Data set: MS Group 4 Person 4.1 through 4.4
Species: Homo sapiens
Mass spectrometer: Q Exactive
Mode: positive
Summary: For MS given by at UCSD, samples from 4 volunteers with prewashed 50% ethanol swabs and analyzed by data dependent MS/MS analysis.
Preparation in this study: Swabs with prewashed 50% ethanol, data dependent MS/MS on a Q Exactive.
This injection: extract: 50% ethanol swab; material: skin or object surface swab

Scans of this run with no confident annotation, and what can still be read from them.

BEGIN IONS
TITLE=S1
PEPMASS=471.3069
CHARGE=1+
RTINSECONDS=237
81.071 3
84.077 1
84.082 5 C5H10N+
102.092 100 C5H12NO+
103.096 7
111.055 1
114.987 1
123.117 18
128.108 5 C7H14NO+
140.069 2
184.171 2
233.880 1
371.221 2
428.394 2
471.306 47 precursor
END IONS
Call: Tentative composition C24H43N2O7+. Confidence 0.80.

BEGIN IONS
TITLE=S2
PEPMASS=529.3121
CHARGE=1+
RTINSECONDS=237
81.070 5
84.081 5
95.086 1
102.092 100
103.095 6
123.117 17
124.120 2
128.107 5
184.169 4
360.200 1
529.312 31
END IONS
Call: Small ions: 128.107 C7H14NO+, 102.092 C5H12NO+, 81.070 C6H9+. Ranked ion formulas (unconfirmed): C26H45N2O9+ (score 0.45, explains 83%).

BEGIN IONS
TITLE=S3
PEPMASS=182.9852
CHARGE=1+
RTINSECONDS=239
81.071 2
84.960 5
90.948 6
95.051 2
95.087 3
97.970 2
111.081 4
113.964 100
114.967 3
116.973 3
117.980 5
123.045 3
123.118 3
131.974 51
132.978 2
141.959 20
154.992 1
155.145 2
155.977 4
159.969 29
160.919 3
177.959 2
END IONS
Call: Likely inorganic or metal-containing ion. Confidence 0.80.

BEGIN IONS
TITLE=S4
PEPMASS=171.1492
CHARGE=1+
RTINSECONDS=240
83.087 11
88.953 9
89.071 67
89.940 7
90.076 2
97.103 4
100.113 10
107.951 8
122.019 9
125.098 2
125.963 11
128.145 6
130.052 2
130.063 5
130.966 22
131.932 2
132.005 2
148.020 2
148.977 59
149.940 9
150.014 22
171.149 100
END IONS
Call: Ion formula C9H19N2O+; adduct and structure open. This scan alone may not settle the call.

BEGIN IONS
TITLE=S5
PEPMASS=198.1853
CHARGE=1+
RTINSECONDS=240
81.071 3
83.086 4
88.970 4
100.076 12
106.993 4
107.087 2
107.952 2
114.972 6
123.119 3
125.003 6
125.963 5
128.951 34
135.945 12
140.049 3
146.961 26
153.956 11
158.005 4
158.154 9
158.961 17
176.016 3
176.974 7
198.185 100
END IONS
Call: Tentative composition C12H24NO+. The call may need more than this one scan.

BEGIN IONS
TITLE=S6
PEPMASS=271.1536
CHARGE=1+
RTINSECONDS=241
81.071 3
84.961 5
85.066 4
90.056 10
95.087 14
97.102 3
113.061 5 C6H9O2+
123.082 12
124.088 3
131.071 4
141.091 100 C8H13O2+
142.096 10
148.088 3
150.104 4
161.134 3
175.018 17
192.913 5
197.084 3
228.199 4
230.143 4
231.080 4
248.904 8
END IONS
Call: Ion C14H23O5+, likely [M+H]+ of C14H22O5; structure open. Confidence 0.74.
Possible structures (probability): CC1CCCC=CC(=O)OC(C)C(O)CCC(=O)O1 as [M+H]+ (in silico), p=0.09; ascr#13, CC(CCCC=CC(=O)O)OC1OC(C)C(O)CC1O as [M+H-H2O]+, p=0.06; none of these, p=0.85

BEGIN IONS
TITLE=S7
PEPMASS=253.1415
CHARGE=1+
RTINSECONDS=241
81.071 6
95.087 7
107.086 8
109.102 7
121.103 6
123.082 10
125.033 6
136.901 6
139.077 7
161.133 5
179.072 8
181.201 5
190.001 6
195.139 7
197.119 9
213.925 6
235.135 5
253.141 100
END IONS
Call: Ion formula C12H22NaO4+; adduct and structure open. Another ion of the same compound would help confirm this.

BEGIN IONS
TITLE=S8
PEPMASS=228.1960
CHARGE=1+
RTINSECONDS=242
81.070 50 C6H9+
83.086 37 C6H11+
93.071 13
95.086 100 C7H11+
97.066 12
97.102 28 C7H13+
109.101 69 C8H13+
115.077 13
119.087 19
123.119 13
133.101 19 C10H13+
147.119 16
151.150 13
163.941 22
175.148 73 C13H19+
176.154 13
181.951 19
186.959 12
193.162 36
211.173 12
212.066 26
228.197 29 precursor
END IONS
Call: Ion formula C13H26NO2+; adduct and structure open. This scan alone may not settle the call. Confidence 0.94.
